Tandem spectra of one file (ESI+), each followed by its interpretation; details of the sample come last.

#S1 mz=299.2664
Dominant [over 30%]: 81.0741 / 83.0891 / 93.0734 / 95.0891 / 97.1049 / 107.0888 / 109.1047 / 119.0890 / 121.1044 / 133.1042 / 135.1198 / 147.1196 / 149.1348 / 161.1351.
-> No confident formula. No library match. It comes off at 6.8 min.

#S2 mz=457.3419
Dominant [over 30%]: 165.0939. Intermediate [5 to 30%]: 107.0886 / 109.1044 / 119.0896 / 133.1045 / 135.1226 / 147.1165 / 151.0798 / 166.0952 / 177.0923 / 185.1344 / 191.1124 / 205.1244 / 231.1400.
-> No confident formula. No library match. It comes off at 7.0 min.

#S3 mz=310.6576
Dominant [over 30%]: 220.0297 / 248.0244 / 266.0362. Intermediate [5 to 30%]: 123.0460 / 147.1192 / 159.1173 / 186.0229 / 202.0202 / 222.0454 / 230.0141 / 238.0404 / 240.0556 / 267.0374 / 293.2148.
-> No confident formula. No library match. It comes off at 6.3 min.

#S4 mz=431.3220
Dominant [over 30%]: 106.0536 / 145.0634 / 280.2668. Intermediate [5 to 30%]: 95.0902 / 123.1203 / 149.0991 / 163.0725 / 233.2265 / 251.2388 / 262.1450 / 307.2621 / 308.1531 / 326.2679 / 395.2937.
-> No confident formula. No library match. It comes off at 6.6 min.

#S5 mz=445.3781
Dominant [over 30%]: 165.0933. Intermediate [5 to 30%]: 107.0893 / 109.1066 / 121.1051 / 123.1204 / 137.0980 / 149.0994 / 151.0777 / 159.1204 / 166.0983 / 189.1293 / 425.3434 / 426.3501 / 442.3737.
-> Small ions: 137.0980 C9H13O+. Ranked ion formulas (unconfirmed): C28H49N2O2+ 0.11. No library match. It comes off at 6.7 min.

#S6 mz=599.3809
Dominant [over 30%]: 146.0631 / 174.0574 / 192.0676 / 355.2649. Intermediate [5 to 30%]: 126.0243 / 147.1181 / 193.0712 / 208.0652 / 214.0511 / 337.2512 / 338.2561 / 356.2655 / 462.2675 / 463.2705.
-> Small ions: 147.1181 C11H15+. No confident formula. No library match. It comes off at 6.3 min.

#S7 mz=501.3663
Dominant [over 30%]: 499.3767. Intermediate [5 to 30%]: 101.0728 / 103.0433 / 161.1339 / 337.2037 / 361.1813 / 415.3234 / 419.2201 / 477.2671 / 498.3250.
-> Small ions: 161.1339 C12H17+, 101.0728 C4H9N2O+. No confident formula. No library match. It comes off at 6.9 min.

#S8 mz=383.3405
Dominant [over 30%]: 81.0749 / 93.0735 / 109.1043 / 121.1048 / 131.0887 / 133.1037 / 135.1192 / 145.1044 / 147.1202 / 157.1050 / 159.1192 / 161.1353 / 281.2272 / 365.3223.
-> No confident formula. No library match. It comes off at 6.7 min.

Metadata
Source: Mus musculus
MS platform: impact
Preparation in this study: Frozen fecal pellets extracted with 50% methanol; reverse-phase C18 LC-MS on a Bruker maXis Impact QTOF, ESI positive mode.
Material: feces
Health: healthy
Treatment: uninfected control
Time: day 7 post-infection
Infection phase: post
Method: LC-MS C18 positive ESI, maXis Impact
Latitude and longitude as deposited: 32.84 N, 117.26 W
Extract: 50% methanol
Repository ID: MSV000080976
